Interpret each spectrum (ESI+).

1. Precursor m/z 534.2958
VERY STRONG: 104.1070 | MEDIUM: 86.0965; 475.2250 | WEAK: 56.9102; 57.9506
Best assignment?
Peaks explained: 104.1070 C5H14NO+, 86.0965 C5H12N+. Probably LPC 16:0, C24H50NO7P, as [M+K]+. Confidence 0.82. Retention 377 s.

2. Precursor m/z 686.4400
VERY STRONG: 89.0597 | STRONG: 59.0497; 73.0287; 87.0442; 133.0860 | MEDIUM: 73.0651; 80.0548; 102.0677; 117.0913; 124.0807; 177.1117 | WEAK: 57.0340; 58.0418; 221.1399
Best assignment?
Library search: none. No confident formula. Small ions: 133.0860 C6H13O3+, 89.0597 C4H9O2+, 59.0497 C3H7O+. Commonly read as 133.0860 (polyethylene glycol unit), 89.0597 (polyethylene glycol unit), though other structures fit. Retention 408 s.

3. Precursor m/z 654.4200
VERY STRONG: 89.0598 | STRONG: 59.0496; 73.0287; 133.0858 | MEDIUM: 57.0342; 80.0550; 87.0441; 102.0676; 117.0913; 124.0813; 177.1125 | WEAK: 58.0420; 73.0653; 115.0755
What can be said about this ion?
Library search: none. Formula candidates: C35H60NO10+, score 0.57. If C35H60NO10+: peaks explained: 117.0913 C6H13O2+, 87.0441 C4H7O2+, 73.0653 C4H9O+, 73.0287 C3H5O2+, 59.0496 C3H7O+, 57.0342 C3H5O+. Retention 410 s.

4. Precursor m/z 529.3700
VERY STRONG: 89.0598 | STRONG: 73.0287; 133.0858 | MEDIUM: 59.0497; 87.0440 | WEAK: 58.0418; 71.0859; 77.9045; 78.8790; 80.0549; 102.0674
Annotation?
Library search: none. Formula candidates: C27H54NaO8+, score 0.10. Small ions: 133.0858 C6H13O3+, 89.0598 C4H9O2+, 73.0287 C3H5O2+. Commonly read as 133.0858 (polyethylene glycol unit), 89.0598 (polyethylene glycol unit), though other structures fit. Retention 415 s.

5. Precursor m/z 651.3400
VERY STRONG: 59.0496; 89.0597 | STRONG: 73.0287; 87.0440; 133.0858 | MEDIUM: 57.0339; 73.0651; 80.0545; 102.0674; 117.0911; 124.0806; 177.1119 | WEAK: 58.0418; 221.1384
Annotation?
Best ion formula, uncertain: C34H51O12+. Confidence 0.51. Retention 415 s.

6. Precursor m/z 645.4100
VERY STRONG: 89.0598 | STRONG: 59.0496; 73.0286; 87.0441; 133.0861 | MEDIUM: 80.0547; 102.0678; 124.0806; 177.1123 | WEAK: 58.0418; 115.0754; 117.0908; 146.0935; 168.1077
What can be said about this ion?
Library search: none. Formula candidates: C36H57N2O8+, score 0.22. Small ions: 133.0861 C6H13O3+, 89.0598 C4H9O2+, 59.0496 C3H7O+. Commonly read as 133.0861 (polyethylene glycol unit), 89.0598 (polyethylene glycol unit), though other structures fit. Retention 401 s.

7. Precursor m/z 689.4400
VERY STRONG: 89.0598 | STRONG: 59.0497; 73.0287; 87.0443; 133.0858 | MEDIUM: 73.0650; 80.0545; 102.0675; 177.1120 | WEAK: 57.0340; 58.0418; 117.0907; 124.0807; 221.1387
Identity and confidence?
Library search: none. No confident formula. Small ions: 133.0858 C6H13O3+, 89.0598 C4H9O2+, 59.0497 C3H7O+. Commonly read as 133.0858 (polyethylene glycol unit), 89.0598 (polyethylene glycol unit), though other structures fit. Retention 402 s.

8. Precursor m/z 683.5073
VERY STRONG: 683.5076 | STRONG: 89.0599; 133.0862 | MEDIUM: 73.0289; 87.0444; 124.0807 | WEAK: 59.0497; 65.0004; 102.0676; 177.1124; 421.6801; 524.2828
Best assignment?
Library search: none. Formula candidates: C37H72NaO9+, score 0.60; C39H71O9+, score 0.40. If right, neutral C37H72O9, [M+Na]+. Small ions: 133.0862 C6H13O3+, 89.0599 C4H9O2+, 87.0444 C4H7O2+. Commonly read as 133.0862 (polyethylene glycol unit), 89.0599 (polyethylene glycol unit), though other structures fit. Retention 382 s.

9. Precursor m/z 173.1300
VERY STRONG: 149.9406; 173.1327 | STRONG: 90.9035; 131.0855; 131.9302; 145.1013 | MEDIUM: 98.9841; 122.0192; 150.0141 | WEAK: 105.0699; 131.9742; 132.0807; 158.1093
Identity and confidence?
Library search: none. No confident formula. Retention 382 s.

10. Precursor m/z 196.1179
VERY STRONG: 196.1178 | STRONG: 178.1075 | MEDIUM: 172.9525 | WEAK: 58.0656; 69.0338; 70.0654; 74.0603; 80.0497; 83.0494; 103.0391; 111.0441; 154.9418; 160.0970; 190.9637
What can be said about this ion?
Peaks explained: 178.1075 C7H16NO4+, 74.0603 C3H8NO+, 69.0338 C4H5O+, 58.0656 C3H8N+. Tentatively meglumine, CNCC(O)C(O)C(O)C(O)CO or a related isomer (C7H17NO5, [M+H]+). Confidence 0.51. Retention 18 s.
Possible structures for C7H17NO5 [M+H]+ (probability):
  meglumine, CNCC(O)C(O)C(O)C(O)CO (33%)
  none of these (67%)

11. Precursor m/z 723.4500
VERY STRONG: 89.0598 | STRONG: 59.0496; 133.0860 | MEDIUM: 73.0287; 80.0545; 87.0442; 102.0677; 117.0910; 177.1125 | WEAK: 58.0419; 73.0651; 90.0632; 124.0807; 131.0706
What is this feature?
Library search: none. Formula candidates: C36H67O14+, score 0.15. Small ions: 133.0860 C6H13O3+, 89.0598 C4H9O2+, 59.0496 C3H7O+. Commonly read as 133.0860 (polyethylene glycol unit), 89.0598 (polyethylene glycol unit), though other structures fit. Retention 417 s.

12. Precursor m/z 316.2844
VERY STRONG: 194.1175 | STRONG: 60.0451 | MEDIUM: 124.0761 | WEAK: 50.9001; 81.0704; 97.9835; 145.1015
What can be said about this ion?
Best ion formula, uncertain: C18H38NO3+. Some main peaks are unassigned, so the spectrum may be mixed. Retention 330 s.

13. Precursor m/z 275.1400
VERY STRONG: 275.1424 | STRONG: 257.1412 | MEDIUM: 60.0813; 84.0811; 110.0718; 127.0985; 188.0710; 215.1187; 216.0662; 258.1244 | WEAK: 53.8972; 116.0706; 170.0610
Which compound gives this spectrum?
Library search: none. No confident formula. Mass differences fit C3H9N to 216.0662, C2H4O2 to 215.1187. Small ions: 116.0706 C5H10NO2+, 84.0811 C5H10N+, 60.0813 C3H10N+. Commonly read as 84.0811 (lysine or pipecolate immonium), though other structures fit. Retention 40 s.

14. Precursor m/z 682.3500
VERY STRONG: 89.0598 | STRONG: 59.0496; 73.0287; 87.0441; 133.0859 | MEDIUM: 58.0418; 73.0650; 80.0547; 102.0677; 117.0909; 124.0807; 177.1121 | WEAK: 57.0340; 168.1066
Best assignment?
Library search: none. No confident formula. Small ions: 133.0859 C6H13O3+, 89.0598 C4H9O2+, 59.0496 C3H7O+. Commonly read as 133.0859 (polyethylene glycol unit), 89.0598 (polyethylene glycol unit), though other structures fit. Retention 406 s.

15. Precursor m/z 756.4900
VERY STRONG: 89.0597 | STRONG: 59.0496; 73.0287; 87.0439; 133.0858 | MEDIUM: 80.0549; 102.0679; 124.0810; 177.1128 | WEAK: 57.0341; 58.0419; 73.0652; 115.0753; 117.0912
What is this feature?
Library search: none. Formula candidates: C40H70NO12+, score 0.65. If right, neutral C40H69NO12, [M+H]+. Small ions: 133.0858 C6H13O3+, 89.0597 C4H9O2+, 59.0496 C3H7O+. Commonly read as 133.0858 (polyethylene glycol unit), 89.0597 (polyethylene glycol unit), though other structures fit. Retention 413 s.

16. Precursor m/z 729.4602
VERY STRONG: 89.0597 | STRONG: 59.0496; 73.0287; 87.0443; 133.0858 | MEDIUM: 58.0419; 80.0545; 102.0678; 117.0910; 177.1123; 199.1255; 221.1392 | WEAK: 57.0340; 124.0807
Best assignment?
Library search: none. Formula candidates: C42H65O10+, score 0.09. Small ions: 133.0858 C6H13O3+, 89.0597 C4H9O2+, 59.0496 C3H7O+. Commonly read as 133.0858 (polyethylene glycol unit), 89.0597 (polyethylene glycol unit), though other structures fit. Retention 416 s.

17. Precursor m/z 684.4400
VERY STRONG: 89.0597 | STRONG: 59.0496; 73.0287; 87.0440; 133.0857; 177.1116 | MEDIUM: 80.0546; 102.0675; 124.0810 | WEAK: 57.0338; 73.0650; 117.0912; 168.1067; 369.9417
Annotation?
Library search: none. No confident formula. Small ions: 89.0597 C4H9O2+, 73.0287 C3H5O2+, 59.0496 C3H7O+. Commonly read as 89.0597 (polyethylene glycol unit), though other structures fit. Retention 395 s.

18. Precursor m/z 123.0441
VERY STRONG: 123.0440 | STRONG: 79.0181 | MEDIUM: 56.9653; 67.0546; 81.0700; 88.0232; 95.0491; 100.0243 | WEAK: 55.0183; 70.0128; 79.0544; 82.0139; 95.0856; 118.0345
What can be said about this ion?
C7H7O2+; most likely C7H6O2 as [M+H]+. No structure assigned. Confidence 0.78. Retention 251 s.

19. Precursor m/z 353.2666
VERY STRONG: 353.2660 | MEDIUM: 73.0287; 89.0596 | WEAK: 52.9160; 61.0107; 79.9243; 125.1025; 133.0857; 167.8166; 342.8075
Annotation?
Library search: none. No confident formula. Small ions: 89.0596 C4H9O2+, 73.0287 C3H5O2+. Commonly read as 89.0596 (polyethylene glycol unit), though other structures fit. Retention 405 s.

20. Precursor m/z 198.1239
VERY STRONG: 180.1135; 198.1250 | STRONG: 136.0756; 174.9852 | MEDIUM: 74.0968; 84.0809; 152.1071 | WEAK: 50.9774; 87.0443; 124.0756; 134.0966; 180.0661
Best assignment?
Best ion formula, uncertain: C9H16N3O2+. Confidence 0.68. Retention 59 s.

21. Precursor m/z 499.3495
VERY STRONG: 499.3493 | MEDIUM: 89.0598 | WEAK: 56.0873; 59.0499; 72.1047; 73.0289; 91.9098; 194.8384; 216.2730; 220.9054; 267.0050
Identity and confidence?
Best ion formula, uncertain: C28H48N2NaO4+. Another ion of the same compound would help confirm this. Retention 413 s.

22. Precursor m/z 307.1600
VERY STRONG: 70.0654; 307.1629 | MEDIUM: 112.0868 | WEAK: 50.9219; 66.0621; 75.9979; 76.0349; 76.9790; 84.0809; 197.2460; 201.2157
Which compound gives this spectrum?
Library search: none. No confident formula. Small ions: 112.0868 C5H10N3+, 84.0809 C5H10N+, 70.0654 C4H8N+. Commonly read as 70.0654 (proline immonium), though other structures fit. Retention 125 s.

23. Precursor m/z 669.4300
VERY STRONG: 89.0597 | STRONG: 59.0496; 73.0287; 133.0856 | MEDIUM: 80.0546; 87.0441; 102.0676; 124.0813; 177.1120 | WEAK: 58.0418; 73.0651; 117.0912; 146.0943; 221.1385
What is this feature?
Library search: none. No confident formula. Small ions: 89.0597 C4H9O2+, 73.0287 C3H5O2+, 59.0496 C3H7O+. Commonly read as 89.0597 (polyethylene glycol unit), though other structures fit. Retention 396 s.

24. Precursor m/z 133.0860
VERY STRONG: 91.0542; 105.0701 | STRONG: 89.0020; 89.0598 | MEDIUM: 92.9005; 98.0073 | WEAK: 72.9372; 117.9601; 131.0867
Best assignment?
Ion formula C6H13O3+; adduct and structure open. May be an in-source fragment. Some main peaks are unassigned, so the spectrum may be mixed. Retention 396 s.

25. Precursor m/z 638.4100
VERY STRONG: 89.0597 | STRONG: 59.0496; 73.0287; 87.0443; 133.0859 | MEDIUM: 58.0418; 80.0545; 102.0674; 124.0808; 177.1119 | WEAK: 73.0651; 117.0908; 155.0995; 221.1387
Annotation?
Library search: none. Formula candidates: C31H60NO12+, score 0.54. If C31H60NO12+: fragments: 133.0859 C6H13O3+, 89.0597 C4H9O2+, 73.0287 C3H5O2+, 59.0496 C3H7O+. Retention 409 s.

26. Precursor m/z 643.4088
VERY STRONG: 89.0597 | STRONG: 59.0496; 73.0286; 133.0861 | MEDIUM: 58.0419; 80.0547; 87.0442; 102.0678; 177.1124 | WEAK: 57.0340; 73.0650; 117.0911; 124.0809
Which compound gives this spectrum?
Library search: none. No confident formula. Small ions: 133.0861 C6H13O3+, 89.0597 C4H9O2+, 59.0496 C3H7O+. Commonly read as 133.0861 (polyethylene glycol unit), 89.0597 (polyethylene glycol unit), though other structures fit. Retention 408 s.

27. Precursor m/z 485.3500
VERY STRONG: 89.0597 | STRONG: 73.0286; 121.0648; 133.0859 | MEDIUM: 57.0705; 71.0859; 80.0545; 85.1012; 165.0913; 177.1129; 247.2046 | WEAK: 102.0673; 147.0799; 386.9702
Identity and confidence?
Peaks explained: 121.0648 C8H9O+, 73.0286 C3H5O2+. Tentatively CCCCCCCCCc1ccc(OCCOCCOCCOCCOCCOCCO)cc1 or a related isomer (C27H48O7, [M+H]+). Confidence 0.52. Retention 416 s.
Possible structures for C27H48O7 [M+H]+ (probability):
  CCCCCCCCCc1ccc(OCCOCCOCCOCCOCCOCCO)cc1 (32%)
  CCCCCCC(C)(C)c1ccc(OCCOCCOCCOCCOCCOCCO)cc1 (12%)
  CCC(C)CCC(CC)c1ccc(OCCOCCOCCOCCOCCOCCO)cc1 (4%)
  none of these (52%)

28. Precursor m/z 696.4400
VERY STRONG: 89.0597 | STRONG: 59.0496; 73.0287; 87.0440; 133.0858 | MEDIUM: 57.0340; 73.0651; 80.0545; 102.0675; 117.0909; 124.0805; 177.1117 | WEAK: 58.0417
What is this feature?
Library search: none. No confident formula. Small ions: 133.0858 C6H13O3+, 89.0597 C4H9O2+, 59.0496 C3H7O+. Commonly read as 133.0858 (polyethylene glycol unit), 89.0597 (polyethylene glycol unit), though other structures fit. Retention 413 s.

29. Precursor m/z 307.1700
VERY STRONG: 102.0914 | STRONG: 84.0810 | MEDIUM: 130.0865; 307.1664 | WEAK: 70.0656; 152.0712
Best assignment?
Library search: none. No confident formula. Small ions: 130.0865 C6H12NO2+, 102.0914 C5H12NO+, 84.0810 C5H10N+. Commonly read as 84.0810 (lysine or pipecolate immonium), though other structures fit. Retention 43 s.

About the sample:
Sample origin: Mus musculus
Mass spectrometer: Q Exactive
Treatment: MV
Sleep: sleep deprivation
Latitude and longitude as deposited: 42.06 N, 87.67 W
Extract: methanol-water (1:1)
Method: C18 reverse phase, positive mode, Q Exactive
Strain: C57BL/6N
Material: stool
Time: surgery
Study: ONR Primary - Stool
MassIVE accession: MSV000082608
